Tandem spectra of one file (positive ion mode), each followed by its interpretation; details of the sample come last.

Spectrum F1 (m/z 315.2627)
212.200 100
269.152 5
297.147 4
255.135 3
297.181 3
[M+H]+ of C17H34N2O3, probably 2-[3-(decanoylamino)propyl-dimethylazaniumyl]acetate, CCCCCCCCCC(=O)NCCC[N+](C)(C)CC(=O)[O-]. (p = 0.72). RT 375 s.
Peak assignments: 212.200: C13H26NO+
Possible structures for C17H34N2O3 [M+H]+ (probability): 2-[3-(decanoylamino)propyl-dimethylazaniumyl]acetate, CCCCCCCCCC(=O)NCCC[N+](C)(C)CC(=O)[O-], p=72%; other, p=28%

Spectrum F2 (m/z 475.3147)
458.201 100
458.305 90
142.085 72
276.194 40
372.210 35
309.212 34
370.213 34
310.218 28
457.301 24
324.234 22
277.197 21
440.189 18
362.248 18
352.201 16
The ion is C27H43N2O5+. This scan alone may not settle the call. RT 376 s.

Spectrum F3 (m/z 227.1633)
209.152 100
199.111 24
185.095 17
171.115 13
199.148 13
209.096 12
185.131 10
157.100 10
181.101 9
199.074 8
Ion formula probably C13H23O3+. This scan alone may not settle the call. (p = 0.90). RT 378 s.
Peak assignments: 157.100: C12H13+ (loss of CH10O3); 209.152: C13H21O2+ (loss of H2O)

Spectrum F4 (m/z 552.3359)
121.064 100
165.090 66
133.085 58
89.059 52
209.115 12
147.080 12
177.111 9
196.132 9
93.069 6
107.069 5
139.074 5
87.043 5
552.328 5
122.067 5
[M+NH4]+ of C26H46O11, probably OCCOCCOCCOCCOCCOCCOCCOCCOCCOCCOc1ccccc1. Likely class: Phenol ethers. (p = 0.73). RT 379 s.
Peak assignments: 87.043: C4H7O2+; 89.059: C4H9O2+; 93.069: C7H9+; 107.069: C4H11O3+; 121.064: C8H9O+; 133.085: C6H13O3+; 139.074: C8H11O2+; 147.080: C10H11O+; 165.090: C10H13O2+; 177.111: C8H17O4+; 196.132: C11H18NO2+; 209.115: C12H17O3+; 552.328: C26H50NO11+ (precursor)
Possible structures for C26H46O11 [M+NH4]+ (probability): OCCOCCOCCOCCOCCOCCOCCOCCOCCOCCOc1ccccc1, p=73%; other, p=27%

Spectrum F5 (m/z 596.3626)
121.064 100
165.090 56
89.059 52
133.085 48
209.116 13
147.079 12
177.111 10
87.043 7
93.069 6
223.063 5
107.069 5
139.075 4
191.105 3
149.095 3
[M+NH4]+ of C28H50O12, probably OCCOCCOCCOCCOCCOCCOCCOCCOCCOCCOCCOc1ccccc1. Likely class: Phenol ethers. (p = 0.77). RT 385 s.
Peak assignments: 87.043: C4H7O2+; 89.059: C4H9O2+; 93.069: C7H9+; 107.069: C4H11O3+; 121.064: C8H9O+; 133.085: C6H13O3+; 139.075: C8H11O2+; 147.079: C10H11O+; 165.090: C10H13O2+; 177.111: C8H17O4+; 209.116: C12H17O3+
Possible structures for C28H50O12 [M+NH4]+ (probability): OCCOCCOCCOCCOCCOCCOCCOCCOCCOCCOCCOc1ccccc1, p=77%; other, p=23%

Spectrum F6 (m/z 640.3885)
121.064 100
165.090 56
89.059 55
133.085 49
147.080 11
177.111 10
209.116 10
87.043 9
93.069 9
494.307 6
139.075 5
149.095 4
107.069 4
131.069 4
[M+NH4]+ of C30H54O13, probably OCCOCCOCCOCCOCCOCCOCCOCCOCCOCCOCCOCCOc1ccccc1. Likely class: Phenol ethers. (p = 0.75). RT 390 s.
Peak assignments: 87.043: C4H7O2+; 89.059: C4H9O2+; 93.069: C7H9+; 121.064: C8H9O+; 133.085: C6H13O3+; 139.075: C8H11O2+; 147.080: C10H11O+; 149.095: C10H13O+; 165.090: C10H13O2+; 177.111: C8H17O4+; 209.116: C12H17O3+; 494.307: C27H44NO7+
Possible structures for C30H54O13 [M+NH4]+ (probability): OCCOCCOCCOCCOCCOCCOCCOCCOCCOCCOCCOCCOc1ccccc1, p=75%; other, p=25%

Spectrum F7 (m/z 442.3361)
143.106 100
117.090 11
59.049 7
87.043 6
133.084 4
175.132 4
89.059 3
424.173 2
[M+NH4]+ of C21H44O8, probably PPG (7), CC(O)COC(C)COC(C)COC(C)COC(C)COC(C)COC(C)CO. Likely class: Organooxygen compounds. This scan alone may not settle the call. (p = 0.77). RT 390 s.
Peak assignments: 59.049: C3H7O+; 87.043: C4H7O2+; 117.090: C6H13O2+; 143.106: C8H15O2+
Possible structures for C21H44O8 [M+NH4]+ (probability): PPG (7), CC(O)COC(C)COC(C)COC(C)COC(C)COC(C)COC(C)CO, p=77%; other, p=23%

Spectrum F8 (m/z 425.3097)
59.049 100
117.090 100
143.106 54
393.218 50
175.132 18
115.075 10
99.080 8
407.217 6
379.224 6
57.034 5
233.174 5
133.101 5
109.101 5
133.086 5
[M+H]+ of C21H44O8, probably PPG (7), CC(O)COC(C)COC(C)COC(C)COC(C)COC(C)COC(C)CO. Likely class: Organooxygen compounds. (p = 0.82). RT 390 s.
Peak assignments: 57.034: C3H5O+; 59.049: C3H7O+; 99.080: C6H11O+; 109.101: C8H13+; 115.075: C6H11O2+; 117.090: C6H13O2+; 133.086: C6H13O3+; 133.101: C10H13+; 143.106: C8H15O2+; 175.132: C9H19O3+; 233.174: C12H25O4+
Possible structures for C21H44O8 [M+H]+ (probability): PPG (7), CC(O)COC(C)COC(C)COC(C)COC(C)COC(C)COC(C)CO, p=82%; CC(O)COCC(C)OCC(C)OCC(C)OCC(C)OCC(C)OCC(C)O, p=12%; other, p=6%

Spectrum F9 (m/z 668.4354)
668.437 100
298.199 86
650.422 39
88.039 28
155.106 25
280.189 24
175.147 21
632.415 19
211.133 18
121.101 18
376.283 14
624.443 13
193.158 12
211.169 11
Precursor loses H2O to 650.422, CO2 to 624.443. Low-mass fragments fit 155.106 C9H15O2+, 121.101 C9H13+, 88.039 C3H6NO2+. RT 395 s.

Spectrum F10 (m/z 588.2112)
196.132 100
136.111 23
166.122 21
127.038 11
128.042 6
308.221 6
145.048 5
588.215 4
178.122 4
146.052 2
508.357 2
Formula candidates: C22H38NO17+ (58% of fragment height); C35H30N3O6+ (58% of fragment height). Assuming C22H38NO17+: main product ions: 308.221 C18H30NO3+, 196.132 C11H18NO2+, 166.122 C10H16NO+, 145.048 C6H9O4+, 136.111 C9H14N+, 127.038 C6H7O3+. RT 396 s.

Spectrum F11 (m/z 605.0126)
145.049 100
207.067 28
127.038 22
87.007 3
Low-mass fragments fit 145.049 C6H9O4+, 127.038 C6H7O3+. RT 397 s.

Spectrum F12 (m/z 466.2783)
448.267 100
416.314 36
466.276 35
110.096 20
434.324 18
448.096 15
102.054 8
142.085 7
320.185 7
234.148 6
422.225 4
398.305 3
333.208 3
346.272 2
Ion formula probably C25H40NO7+. (p = 0.70). RT 397 s.
Peak assignments: 102.054: C4H8NO2+; 110.096: C7H12N+; 142.085: C7H12NO2+; 234.148: C14H20NO2+; 448.267: C25H38NO6+ (loss of H2O); 466.276: C25H40NO7+ (precursor)

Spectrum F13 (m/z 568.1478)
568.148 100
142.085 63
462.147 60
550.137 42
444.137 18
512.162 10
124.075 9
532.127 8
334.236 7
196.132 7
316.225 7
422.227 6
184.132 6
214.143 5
Low-mass fragments fit 142.085 C7H12NO2+, 124.075 C7H10NO+. RT 399 s.

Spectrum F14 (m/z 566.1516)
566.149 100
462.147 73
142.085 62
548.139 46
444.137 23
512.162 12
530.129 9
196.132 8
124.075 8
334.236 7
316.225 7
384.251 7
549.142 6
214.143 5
Precursor loses H2O to 548.139, 2 H2O to 530.129. Low-mass fragments fit 142.085 C7H12NO2+, 124.075 C7H10NO+. RT 400 s.

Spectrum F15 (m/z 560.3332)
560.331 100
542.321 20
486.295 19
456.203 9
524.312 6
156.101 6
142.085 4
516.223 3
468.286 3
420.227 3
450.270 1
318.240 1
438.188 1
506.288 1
Precursor loses H2O to 542.321. Low-mass fragments fit 156.101 C8H14NO2+, 142.085 C7H12NO2+. RT 402 s.

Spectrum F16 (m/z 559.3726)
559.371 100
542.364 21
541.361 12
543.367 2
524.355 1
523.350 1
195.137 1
Ion formula probably C32H51N2O6+. This scan alone may not settle the call. RT 405 s.

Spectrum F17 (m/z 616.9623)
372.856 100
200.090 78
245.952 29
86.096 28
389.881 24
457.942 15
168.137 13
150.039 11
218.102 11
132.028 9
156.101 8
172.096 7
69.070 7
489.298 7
Low-mass fragments fit 168.137 C10H18NO+, 86.096 C5H12N+, 69.070 C5H9+. Often a marker: 86.096 (leucine or isoleucine immonium); isomers are possible. RT 406 s.

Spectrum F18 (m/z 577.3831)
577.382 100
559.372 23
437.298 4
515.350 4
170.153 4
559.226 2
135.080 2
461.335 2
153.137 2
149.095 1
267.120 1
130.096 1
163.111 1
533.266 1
Ion formula probably C32H53N2O7+. This ion alone may not settle the call. RT 406 s.

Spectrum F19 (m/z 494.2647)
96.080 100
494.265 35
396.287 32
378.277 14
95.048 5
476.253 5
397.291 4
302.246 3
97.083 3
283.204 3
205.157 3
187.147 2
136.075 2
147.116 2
Precursor loses H3PO4 to 396.287. Low-mass fragments fit 96.080 C6H10N+, 95.048 C6H7O+. RT 409 s.

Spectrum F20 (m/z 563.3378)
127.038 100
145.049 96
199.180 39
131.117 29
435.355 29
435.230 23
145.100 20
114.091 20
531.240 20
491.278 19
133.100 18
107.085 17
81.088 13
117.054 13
Low-mass fragments fit 145.100 C11H13+, 145.049 C6H9O4+, 133.100 C10H13+, 127.038 C6H7O3+, 117.054 C5H9O3+, 107.085 C8H11+. RT 410 s.

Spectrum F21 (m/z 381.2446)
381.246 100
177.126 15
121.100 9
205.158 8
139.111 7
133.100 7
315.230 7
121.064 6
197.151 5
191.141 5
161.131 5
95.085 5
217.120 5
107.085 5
Low-mass fragments fit 161.131 C12H17+, 139.111 C9H15O+, 133.100 C10H13+, 121.100 C9H13+, 121.064 C8H9O+, 107.085 C8H11+, 95.085 C7H11+. RT 415 s.

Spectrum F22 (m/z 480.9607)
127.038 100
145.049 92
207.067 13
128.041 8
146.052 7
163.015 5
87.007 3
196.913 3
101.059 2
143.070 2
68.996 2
Low-mass fragments fit 145.049 C6H9O4+, 127.038 C6H7O3+. RT 416 s.

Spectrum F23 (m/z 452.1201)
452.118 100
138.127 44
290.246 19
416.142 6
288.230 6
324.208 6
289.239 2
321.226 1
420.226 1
Precursor loses HCl to 416.142. Low-mass fragments fit 138.127 C9H16N+. RT 422 s.

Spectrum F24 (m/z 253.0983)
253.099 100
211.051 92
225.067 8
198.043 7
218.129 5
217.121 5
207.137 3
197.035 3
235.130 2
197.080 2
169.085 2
Ion formula probably C14H18ClO2+. (p = 0.53). RT 423 s.
Peak assignments: 211.051: C11H12ClO2+ (loss of C3H6); 217.121: C14H17O2+ (loss of HCl); 225.067: C12H14ClO2+ (loss of C2H4); 253.099: C14H18ClO2+ (precursor)

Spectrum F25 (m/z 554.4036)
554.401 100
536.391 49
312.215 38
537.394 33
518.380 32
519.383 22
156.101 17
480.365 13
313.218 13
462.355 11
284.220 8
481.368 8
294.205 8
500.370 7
Ion C31H56NO7+, likely [M+H]+ of C31H55NO7; structure open. (p = 0.75). RT 432 s.
Peak assignments: 156.101: C8H14NO2+; 284.220: C16H30NO3+; 294.205: C17H28NO3+; 312.215: C17H30NO4+; 462.355: C28H48NO4+ (loss of C3H8O3); 480.365: C28H50NO5+ (loss of C3H6O2); 500.370: C31H50NO4+ (loss of 3 H2O); 518.380: C31H52NO5+ (loss of 2 H2O); 536.391: C31H54NO6+ (loss of H2O); 554.401: C31H56NO7+ (precursor)

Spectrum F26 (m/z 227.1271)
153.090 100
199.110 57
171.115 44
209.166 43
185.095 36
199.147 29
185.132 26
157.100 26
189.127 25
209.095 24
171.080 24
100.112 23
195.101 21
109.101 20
The ion is C12H19O4+. This scan alone may not settle the call. RT 432 s.

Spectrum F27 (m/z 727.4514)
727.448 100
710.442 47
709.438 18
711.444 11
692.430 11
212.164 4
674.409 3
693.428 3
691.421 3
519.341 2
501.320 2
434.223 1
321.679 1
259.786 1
Ion formula probably C41H63N2O9+. This scan alone may not settle the call. RT 437 s.

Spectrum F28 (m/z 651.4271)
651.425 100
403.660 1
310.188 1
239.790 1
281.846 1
The ion is C31H64NaO12+. This ion alone may not settle the call. RT 457 s.

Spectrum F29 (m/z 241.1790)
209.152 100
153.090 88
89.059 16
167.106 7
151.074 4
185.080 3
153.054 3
Ion C14H25O3+, likely [M+H]+ of C14H24O3; structure open. (p = 0.72). RT 466 s.
Peak assignments: 153.090: C9H13O2+ (loss of C5H12O); 167.106: C10H15O2+ (loss of C4H10O); 209.152: C13H21O2+ (loss of CH4O)

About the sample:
Source given for the study: environmental samples
MS platform: LTQ Orbitrap Elite
Study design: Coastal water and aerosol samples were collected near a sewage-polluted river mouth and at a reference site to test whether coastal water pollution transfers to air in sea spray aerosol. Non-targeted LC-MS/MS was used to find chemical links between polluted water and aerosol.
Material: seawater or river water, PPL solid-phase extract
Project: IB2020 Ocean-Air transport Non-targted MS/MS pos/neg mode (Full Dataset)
